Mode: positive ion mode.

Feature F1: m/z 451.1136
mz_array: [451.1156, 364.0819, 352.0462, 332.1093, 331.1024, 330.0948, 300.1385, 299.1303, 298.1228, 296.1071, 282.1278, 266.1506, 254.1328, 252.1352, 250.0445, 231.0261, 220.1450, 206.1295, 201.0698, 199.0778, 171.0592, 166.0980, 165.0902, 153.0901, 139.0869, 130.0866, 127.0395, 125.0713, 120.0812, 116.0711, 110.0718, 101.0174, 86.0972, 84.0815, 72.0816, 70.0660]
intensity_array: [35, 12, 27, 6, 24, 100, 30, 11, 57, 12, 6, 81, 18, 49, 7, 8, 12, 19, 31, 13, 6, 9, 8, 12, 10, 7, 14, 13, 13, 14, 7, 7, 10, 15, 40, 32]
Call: By mass alone: 166.0980 C8H12N3O+, 120.0812 C8H10N+, 116.0711 C5H10NO2+, 86.0972 C5H12N+, 84.0815 C5H10N+, 72.0816 C4H10N+, 70.0660 C4H8N+. Possible markers: 70.0660 (proline immonium). RT = 9.3 min

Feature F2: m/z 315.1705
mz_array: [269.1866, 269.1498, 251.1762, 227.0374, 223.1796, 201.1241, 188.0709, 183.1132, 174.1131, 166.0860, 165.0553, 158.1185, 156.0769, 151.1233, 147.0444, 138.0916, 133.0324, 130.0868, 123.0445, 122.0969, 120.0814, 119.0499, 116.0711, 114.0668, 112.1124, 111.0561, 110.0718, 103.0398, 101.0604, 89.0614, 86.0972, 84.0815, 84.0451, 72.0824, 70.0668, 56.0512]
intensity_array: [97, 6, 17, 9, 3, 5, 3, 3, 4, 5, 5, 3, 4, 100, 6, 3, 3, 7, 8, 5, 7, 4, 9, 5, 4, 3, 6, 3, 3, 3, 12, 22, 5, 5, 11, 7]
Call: By mass alone: 151.1233 C9H15N2+, 120.0814 C8H10N+, 116.0711 C5H10NO2+, 86.0972 C5H12N+, 84.0815 C5H10N+. Possible markers: 84.0815 (lysine or pipecolate immonium). RT = 9.2 min

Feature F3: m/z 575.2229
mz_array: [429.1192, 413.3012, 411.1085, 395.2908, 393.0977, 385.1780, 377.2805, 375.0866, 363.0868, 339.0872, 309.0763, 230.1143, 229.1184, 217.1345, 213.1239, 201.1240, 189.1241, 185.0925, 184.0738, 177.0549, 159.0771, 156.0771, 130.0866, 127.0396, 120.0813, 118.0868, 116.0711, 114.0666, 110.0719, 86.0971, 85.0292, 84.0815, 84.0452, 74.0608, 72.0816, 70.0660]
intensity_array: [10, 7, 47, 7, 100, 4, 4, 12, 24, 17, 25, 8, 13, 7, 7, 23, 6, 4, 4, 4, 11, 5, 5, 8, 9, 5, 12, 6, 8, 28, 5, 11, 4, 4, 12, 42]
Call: By mass alone: 159.0771 C6H11N2O3+, 120.0813 C8H10N+, 116.0711 C5H10NO2+, 86.0971 C5H12N+, 84.0815 C5H10N+, 72.0816 C4H10N+, 70.0660 C4H8N+. Possible markers: 70.0660 (proline immonium). RT = 9.3 min

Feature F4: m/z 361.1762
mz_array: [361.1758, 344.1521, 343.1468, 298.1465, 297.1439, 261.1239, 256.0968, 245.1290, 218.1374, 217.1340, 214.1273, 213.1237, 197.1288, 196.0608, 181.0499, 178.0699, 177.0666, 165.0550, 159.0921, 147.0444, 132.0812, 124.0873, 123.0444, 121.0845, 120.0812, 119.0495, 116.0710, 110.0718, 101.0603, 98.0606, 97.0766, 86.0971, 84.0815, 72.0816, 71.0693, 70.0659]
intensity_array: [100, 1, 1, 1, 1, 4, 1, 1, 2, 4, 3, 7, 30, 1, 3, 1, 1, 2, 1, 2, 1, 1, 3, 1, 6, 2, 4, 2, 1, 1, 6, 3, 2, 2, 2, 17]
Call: Ion formula probably C19H25N2O5+. Estimated probability 0.57. RT = 9.2 min.
Peak assignments: 70.0659 = C4H8N+; 72.0816 = C4H10N+; 84.0815 = C5H10N+; 86.0971 = C5H12N+; 97.0766 = C5H9N2+; 116.0710 = C5H10NO2+; 119.0495 = C8H7O+; 120.0812 = C8H10N+; 123.0444 = C7H7O2+; 147.0444 = C9H7O2+; 159.0921 = C10H11N2+; 165.0550 = C9H9O3+; 181.0499 = C9H9O4+; 197.1288 = C10H17N2O2+; 213.1237 = C10H17N2O3+; 217.1340 = C13H17N2O+; 261.1239 = C14H17N2O3+; 361.1758 = precursor

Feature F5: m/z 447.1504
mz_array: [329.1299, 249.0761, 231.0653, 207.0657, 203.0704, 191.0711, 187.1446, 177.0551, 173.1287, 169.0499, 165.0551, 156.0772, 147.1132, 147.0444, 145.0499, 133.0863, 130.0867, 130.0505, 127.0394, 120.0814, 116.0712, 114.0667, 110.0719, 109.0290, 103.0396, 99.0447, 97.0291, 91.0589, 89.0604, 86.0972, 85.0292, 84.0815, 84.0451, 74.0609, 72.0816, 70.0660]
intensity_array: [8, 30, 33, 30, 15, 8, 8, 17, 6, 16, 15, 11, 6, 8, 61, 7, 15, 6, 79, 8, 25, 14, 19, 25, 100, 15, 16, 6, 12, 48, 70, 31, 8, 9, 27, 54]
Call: By mass alone: 156.0772 C6H10N3O2+, 147.1132 C6H15N2O2+, 130.0505 C5H8NO3+, 120.0814 C8H10N+, 116.0712 C5H10NO2+, 103.0396 C4H7O3+, 99.0447 C5H7O2+, 97.0291 C5H5O2+, 89.0604 C4H9O2+, 86.0972 C5H12N+, 85.0292 C4H5O2+, 84.0815 C5H10N+, 84.0451 C4H6NO+, 74.0609 C3H8NO+, 72.0816 C4H10N+, 70.0660 C4H8N+. Possible markers: 86.0972 (leucine or isoleucine immonium), 84.0815 (lysine or pipecolate immonium), 70.0660 (proline immonium). RT = 9.3 min

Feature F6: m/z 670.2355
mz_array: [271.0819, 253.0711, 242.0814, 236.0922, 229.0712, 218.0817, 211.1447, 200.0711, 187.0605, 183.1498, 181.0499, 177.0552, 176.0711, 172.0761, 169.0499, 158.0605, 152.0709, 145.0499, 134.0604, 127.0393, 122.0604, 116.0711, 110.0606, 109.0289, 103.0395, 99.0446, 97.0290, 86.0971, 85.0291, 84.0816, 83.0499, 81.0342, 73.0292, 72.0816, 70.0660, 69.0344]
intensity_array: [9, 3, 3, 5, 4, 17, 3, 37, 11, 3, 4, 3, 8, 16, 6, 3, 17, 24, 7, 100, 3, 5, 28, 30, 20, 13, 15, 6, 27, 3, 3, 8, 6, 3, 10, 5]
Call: Ion formula probably C30H40NO16+. Estimated probability 0.85. RT = 9.2 min.
Peak assignments: 69.0344 = C4H5O+; 73.0292 = C3H5O2+; 81.0342 = C5H5O+; 85.0291 = C4H5O2+; 97.0290 = C5H5O2+; 99.0446 = C5H7O2+; 103.0395 = C4H7O3+; 109.0289 = C6H5O2+; 127.0393 = C6H7O3+; 145.0499 = C6H9O4+; 152.0709 = C8H10NO2+; 169.0499 = C8H9O4+; 172.0761 = C11H10NO+; 176.0711 = C10H10NO2+; 187.0605 = C8H11O5+; 200.0711 = C12H10NO2+; 218.0817 = C12H12NO3+; 236.0922 = C12H14NO4+; 271.0819 = C12H15O7+

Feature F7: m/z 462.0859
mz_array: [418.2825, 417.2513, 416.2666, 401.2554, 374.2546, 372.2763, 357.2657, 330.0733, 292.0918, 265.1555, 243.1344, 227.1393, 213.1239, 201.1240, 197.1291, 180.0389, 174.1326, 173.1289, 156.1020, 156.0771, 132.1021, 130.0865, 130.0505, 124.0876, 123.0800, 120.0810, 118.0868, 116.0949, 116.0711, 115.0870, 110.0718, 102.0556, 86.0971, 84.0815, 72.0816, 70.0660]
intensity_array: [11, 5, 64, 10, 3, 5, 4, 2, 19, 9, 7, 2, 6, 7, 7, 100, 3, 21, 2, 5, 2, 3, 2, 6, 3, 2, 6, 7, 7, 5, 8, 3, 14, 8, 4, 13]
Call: By mass alone: 118.0868 C5H12NO2+, 116.0711 C5H10NO2+, 115.0870 C5H11N2O+, 86.0971 C5H12N+, 84.0815 C5H10N+, 70.0660 C4H8N+. RT = 9.2 min

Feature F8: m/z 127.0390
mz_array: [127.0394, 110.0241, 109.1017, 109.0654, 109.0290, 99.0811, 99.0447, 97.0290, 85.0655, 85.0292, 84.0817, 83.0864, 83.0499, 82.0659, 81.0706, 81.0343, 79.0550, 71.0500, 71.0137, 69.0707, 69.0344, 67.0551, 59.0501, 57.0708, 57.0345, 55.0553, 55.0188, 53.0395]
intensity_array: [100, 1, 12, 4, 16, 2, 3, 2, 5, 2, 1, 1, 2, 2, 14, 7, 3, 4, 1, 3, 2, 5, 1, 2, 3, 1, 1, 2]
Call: Ion formula C6H7O3+; adduct and structure open. Possibly formed in the source. RT = 9.2 min

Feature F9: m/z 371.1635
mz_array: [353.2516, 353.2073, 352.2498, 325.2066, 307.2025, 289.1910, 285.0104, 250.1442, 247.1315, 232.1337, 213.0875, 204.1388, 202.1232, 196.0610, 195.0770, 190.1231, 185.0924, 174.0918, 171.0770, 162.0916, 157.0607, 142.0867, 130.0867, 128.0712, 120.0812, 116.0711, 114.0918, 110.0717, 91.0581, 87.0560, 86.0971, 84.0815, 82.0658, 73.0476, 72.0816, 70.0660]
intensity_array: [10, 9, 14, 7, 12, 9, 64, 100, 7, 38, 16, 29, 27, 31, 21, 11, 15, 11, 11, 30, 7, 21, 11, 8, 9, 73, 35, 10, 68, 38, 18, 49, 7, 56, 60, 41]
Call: By mass alone: 171.0770 C7H11N2O3+, 157.0607 C6H9N2O3+, 120.0812 C8H10N+, 116.0711 C5H10NO2+, 87.0560 C3H7N2O+, 86.0971 C5H12N+, 84.0815 C5H10N+, 82.0658 C5H8N+, 72.0816 C4H10N+, 70.0660 C4H8N+. Possible markers: 86.0971 (leucine or isoleucine immonium), 84.0815 (lysine or pipecolate immonium), 70.0660 (proline immonium). Formula candidates: C17H27N2O5S+ 0.11. RT = 9.3 min

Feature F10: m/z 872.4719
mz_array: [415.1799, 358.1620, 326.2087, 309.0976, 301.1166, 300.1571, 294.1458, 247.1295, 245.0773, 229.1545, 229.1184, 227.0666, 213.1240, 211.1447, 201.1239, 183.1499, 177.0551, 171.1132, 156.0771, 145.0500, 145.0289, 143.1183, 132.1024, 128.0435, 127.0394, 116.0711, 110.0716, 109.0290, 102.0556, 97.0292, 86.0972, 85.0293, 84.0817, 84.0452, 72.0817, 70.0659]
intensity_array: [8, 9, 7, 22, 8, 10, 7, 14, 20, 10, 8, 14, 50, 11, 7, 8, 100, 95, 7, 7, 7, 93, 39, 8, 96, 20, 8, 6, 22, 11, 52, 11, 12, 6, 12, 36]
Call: By mass alone: 156.0771 C6H10N3O2+, 116.0711 C5H10NO2+, 109.0290 C6H5O2+, 102.0556 C4H8NO2+, 97.0292 C5H5O2+, 86.0972 C5H12N+, 85.0293 C4H5O2+, 84.0817 C5H10N+, 84.0452 C4H6NO+, 72.0817 C4H10N+, 70.0659 C4H8N+. Possible markers: 86.0972 (leucine or isoleucine immonium), 70.0659 (proline immonium). RT = 9.3 min

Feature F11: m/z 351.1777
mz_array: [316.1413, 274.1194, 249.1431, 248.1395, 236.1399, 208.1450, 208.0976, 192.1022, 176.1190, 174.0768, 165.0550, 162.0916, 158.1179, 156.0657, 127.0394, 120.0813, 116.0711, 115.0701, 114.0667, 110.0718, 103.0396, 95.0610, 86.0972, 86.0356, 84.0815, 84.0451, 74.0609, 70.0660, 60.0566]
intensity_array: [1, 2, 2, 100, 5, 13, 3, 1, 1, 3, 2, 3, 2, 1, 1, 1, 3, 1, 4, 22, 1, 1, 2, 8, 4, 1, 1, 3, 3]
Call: Not annotated. RT = 9.3 min

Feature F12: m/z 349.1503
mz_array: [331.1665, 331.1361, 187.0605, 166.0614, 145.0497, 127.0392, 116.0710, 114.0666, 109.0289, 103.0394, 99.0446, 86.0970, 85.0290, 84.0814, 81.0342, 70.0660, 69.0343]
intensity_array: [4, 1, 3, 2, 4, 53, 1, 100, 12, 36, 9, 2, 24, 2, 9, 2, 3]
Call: Ion formula C15H25O9+; adduct and structure open. Estimated probability 1.00. RT = 9.3 min.
Peak assignments: 81.0342 = C5H5O+; 85.0290 = C4H5O2+; 99.0446 = C5H7O2+; 103.0394 = C4H7O3+; 109.0289 = C6H5O2+; 127.0392 = C6H7O3+
Chance of each structure for C15H26O10 [M+H-H2O]+: CC(C)OC1OC(COC(=O)CC(C)(O)CC(=O)O)C(O)C(O)C1O, p=0.30; CC(C)OC1OC(CO)C(OC(=O)CC(C)(O)CC(=O)O)C(O)C1O, p=0.07; other, p=0.63

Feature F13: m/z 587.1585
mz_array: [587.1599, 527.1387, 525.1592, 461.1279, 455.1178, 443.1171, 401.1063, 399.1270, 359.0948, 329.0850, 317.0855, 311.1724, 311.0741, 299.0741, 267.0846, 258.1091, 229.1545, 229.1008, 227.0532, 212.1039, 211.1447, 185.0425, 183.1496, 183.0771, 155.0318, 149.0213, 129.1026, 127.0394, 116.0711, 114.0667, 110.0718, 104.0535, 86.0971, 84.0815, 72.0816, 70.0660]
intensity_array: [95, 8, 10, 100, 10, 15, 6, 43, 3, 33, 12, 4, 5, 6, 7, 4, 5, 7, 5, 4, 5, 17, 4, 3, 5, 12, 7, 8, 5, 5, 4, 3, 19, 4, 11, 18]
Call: By mass alone: 86.0971 C5H12N+, 72.0816 C4H10N+, 70.0660 C4H8N+. Possible markers: 86.0971 (leucine or isoleucine immonium), 70.0660 (proline immonium). RT = 9.2 min

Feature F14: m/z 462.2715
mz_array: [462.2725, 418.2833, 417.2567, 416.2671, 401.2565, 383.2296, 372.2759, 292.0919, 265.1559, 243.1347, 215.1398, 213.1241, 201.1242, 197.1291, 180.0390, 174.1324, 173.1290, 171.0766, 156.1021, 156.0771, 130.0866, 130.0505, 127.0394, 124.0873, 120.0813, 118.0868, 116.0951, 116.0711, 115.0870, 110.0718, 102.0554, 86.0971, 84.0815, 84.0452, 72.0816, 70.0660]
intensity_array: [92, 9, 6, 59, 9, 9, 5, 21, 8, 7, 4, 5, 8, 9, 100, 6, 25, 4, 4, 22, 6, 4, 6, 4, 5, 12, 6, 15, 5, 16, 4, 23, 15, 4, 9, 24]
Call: Losses from the precursor: CH2O2 to 416.2671. By mass alone: 156.0771 C6H10N3O2+, 120.0813 C8H10N+, 118.0868 C5H12NO2+, 116.0711 C5H10NO2+, 115.0870 C5H11N2O+, 86.0971 C5H12N+, 84.0815 C5H10N+, 72.0816 C4H10N+, 70.0660 C4H8N+. Possible markers: 86.0971 (leucine or isoleucine immonium), 70.0660 (proline immonium). RT = 9.3 min

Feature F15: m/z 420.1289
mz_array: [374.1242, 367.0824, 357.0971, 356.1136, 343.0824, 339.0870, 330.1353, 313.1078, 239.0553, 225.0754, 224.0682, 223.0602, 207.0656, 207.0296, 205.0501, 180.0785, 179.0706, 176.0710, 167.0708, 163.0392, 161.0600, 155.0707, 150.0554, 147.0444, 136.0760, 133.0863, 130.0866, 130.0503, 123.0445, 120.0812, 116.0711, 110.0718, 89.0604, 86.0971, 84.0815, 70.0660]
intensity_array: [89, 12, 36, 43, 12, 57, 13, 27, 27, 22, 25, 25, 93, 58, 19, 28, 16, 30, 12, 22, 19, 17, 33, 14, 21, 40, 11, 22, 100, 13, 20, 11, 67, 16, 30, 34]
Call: Ion formula probably C20H22NO9+. Estimated probability 0.63. RT = 9.3 min.
Peak assignments: 70.0660 = C4H8N+; 84.0815 = C5H10N+; 86.0971 = C5H12N+; 89.0604 = C4H9O2+; 116.0711 = C5H10NO2+; 120.0812 = C8H10N+; 123.0445 = C7H7O2+; 130.0503 = C5H8NO3+; 130.0866 = C6H12NO2+; 133.0863 = C6H13O3+; 136.0760 = C8H10NO+; 147.0444 = C9H7O2+; 150.0554 = C8H8NO2+; 155.0707 = C8H11O3+; 161.0600 = C10H9O2+; 163.0392 = C9H7O3+; 167.0708 = C9H11O3+; 176.0710 = C10H10NO2+; 179.0706 = C10H11O3+; 180.0785 = C10H12O3+•; 205.0501 = C11H9O4+; 207.0296 = C10H7O5+; 207.0656 = C11H11O4+; 223.0602 = C11H11O5+; 224.0682 = C11H12O5+•; 225.0754 = C11H13O5+; 239.0553 = C11H11O6+; 313.1078 = C18H17O5+; 330.1353 = C18H20NO5+ (C2H2O4 lost); 339.0870 = C19H15O6+ (CH7NO3 lost); 343.0824 = C18H15O7+ (C2H7NO2 lost); 356.1136 = C19H18NO6+ (CH2O2 + H2O lost); 357.0971 = C19H17O7+ (CH5NO2 lost); 367.0824 = C20H15O7+ (2 H2O + NH3 lost); 374.1242 = C19H20NO7+ (CH2O2 lost)

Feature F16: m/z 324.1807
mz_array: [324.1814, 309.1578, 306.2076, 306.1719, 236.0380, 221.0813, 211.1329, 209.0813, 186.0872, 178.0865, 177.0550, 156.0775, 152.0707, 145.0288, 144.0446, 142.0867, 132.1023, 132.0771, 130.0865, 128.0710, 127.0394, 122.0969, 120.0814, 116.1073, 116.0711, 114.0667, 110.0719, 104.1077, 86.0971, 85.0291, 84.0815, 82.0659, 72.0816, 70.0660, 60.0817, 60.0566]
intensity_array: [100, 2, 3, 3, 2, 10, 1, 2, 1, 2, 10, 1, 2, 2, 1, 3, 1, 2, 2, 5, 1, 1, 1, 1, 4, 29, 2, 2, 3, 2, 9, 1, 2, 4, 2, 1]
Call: Ion formula probably C17H26NO5+. Estimated probability 0.57. RT = 9.3 min.
Peak assignments: 60.0817 = C3H10N+; 70.0660 = C4H8N+; 72.0816 = C4H10N+; 84.0815 = C5H10N+; 85.0291 = C4H5O2+; 86.0971 = C5H12N+; 104.1077 = C5H14NO+; 127.0394 = C6H7O3+; 128.0710 = C6H10NO2+; 130.0865 = C6H12NO2+; 132.1023 = C6H14NO2+; 142.0867 = C7H12NO2+; 144.0446 = C9H6NO+; 145.0288 = C9H5O2+; 152.0707 = C8H10NO2+; 177.0550 = C10H9O3+; 178.0865 = C10H12NO2+; 209.0813 = C11H13O4+; 211.1329 = C12H19O3+; 221.0813 = C12H13O4+; 306.1719 = C17H24NO4+ (H2O lost); 324.1814 = precursor

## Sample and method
Sample origin: Mus musculus
Acquired on: Q-Exactive
Study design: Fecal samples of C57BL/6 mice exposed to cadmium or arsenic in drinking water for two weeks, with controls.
Material: feces
Time: 2 weeks exposure
Method: nanoLC Q-Exactive positive DDA
Medium: drinking water
Strain: C57BL/6
Title: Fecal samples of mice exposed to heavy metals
